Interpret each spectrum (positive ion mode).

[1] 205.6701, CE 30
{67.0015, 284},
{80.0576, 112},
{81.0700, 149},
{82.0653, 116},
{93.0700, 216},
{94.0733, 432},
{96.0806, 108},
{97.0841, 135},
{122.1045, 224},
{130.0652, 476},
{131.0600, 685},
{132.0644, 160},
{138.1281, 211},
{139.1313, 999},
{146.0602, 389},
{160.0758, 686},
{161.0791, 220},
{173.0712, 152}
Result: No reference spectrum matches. No confident formula. Elutes at 66 s.

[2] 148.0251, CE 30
{61.0110, 759} "C2H5S+ (C3H5NS lost)",
{68.0497, 999} "C4H6N+ (CH4S2 lost)",
{69.0336, 201},
{80.9828, 307} "CH5S2+ (C4H5N lost)",
{82.0649, 55} "C5H8N+ (H2S2 lost)",
{103.0384, 55}
Result: C5H10NS2+; most likely C5H9NS2 as [M+H]+. No structure assigned. Confidence 0.81. Elutes at 84 s.
Possible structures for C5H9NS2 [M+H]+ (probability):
- CSSC(C)CC#N (in silico): 5%
- CSSCCCC#N (in silico): 5%
- CSSC(C)(C)C#N (in silico): 3%
- something else: 87%

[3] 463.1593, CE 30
{243.0742, 999} "C11H12N2NaO3+"
Result: The ion is C22H24N4NaO6+. Another ion of the same compound would help confirm this. Confidence 0.95. Elutes at 88 s.

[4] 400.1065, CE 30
{69.0336, 20},
{81.0335, 12},
{97.0283, 14},
{99.0440, 12},
{127.0383, 10},
{146.0602, 13},
{162.0550, 33},
{176.0708, 999} "C10H10NO2+",
{204.0658, 320} "C11H10NO3+",
{222.0763, 141} "C11H12NO4+",
{247.0600, 12}
Result: Ion formula probably C17H22NO8S+. Confidence 0.51. Elutes at 90 s.

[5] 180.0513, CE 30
{116.0529, 999} "C5H10NS+ (CH4OS lost)"
Result: C6H14NOS2+; most likely C6H13NOS2 as [M+H]+. No structure assigned. This scan alone may not settle the call. Confidence 0.92. Elutes at 91 s.

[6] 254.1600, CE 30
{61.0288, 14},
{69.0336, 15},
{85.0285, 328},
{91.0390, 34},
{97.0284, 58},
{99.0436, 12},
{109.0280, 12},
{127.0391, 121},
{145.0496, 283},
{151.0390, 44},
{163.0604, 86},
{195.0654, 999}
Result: C10H24NO6+; most likely C10H20O6 as [M+NH4]+. No structure assigned. Some main peaks are unassigned, so the spectrum may be mixed. Elutes at 151 s.

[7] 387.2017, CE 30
{81.0700, 185} "C6H9+",
{85.0286, 360} "C4H5O2+",
{95.0495, 142} "C6H7O+",
{107.0856, 475} "C8H11+",
{121.1012, 209} "C9H13+",
{123.0805, 344} "C8H11O+",
{127.0392, 157} "C6H7O3+",
{146.0604, 157},
{147.1171, 267} "C11H15+",
{149.0963, 400} "C10H13O+",
{165.1275, 446} "C11H17O+",
{167.1068, 209} "C10H15O2+",
{183.1382, 202} "C11H19O2+",
{189.1275, 273} "C13H17O+",
{191.9902, 155} "C5H4O8+•",
{207.0655, 457} "C11H11O4+",
{207.1383, 999} "C13H19O2+",
{225.1483, 143} "C13H21O3+"
Result: C19H31O8+; most likely C19H30O8 as [M+H]+. No structure assigned. Confidence 0.83. Elutes at 154 s.
Possible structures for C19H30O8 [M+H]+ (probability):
- CC(=O)C=CC12OC1(C)CC(OC1OC(CO)C(O)C(O)C1O)CC2(C)C: 17%
- CC(=O)C=CC12OC(CC1(C)C)CC2(C)OC1OC(CO)C(O)C(O)C1O: 4%
- CC(=O)CCC1=C(C)C(=O)C(OC2OC(CO)C(O)C(O)C2O)CC1(C)C: 3%
- something else: 76%

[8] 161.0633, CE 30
{55.0179, 14},
{61.0110, 14},
{67.0543, 14},
{69.0700, 999} "C5H9+ (C2H4O2S lost)",
{87.0442, 40},
{96.0524, 15},
{97.0651, 41} "C6H9O+ (CH4OS lost)",
{101.0231, 16},
{105.0698, 29},
{115.0380, 14},
{119.0857, 39},
{129.0183, 67},
{133.0683, 210} "C6H13OS+ (CO lost)",
{133.1011, 37},
{146.0556, 24},
{161.0627, 275} "C7H13O2S+ precursor"
Result: Ion formula probably C7H13O2S+. Confidence 0.67. Elutes at 166 s.

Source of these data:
Source: Arabidopsis thaliana
Acquired on: Thermo Q Exactive HF hybrid Orbitrap
Material: plant tissue
Method: HILIC amide, positive mode
Dataset: Arabidopsis Nit1 knockout metabolomics
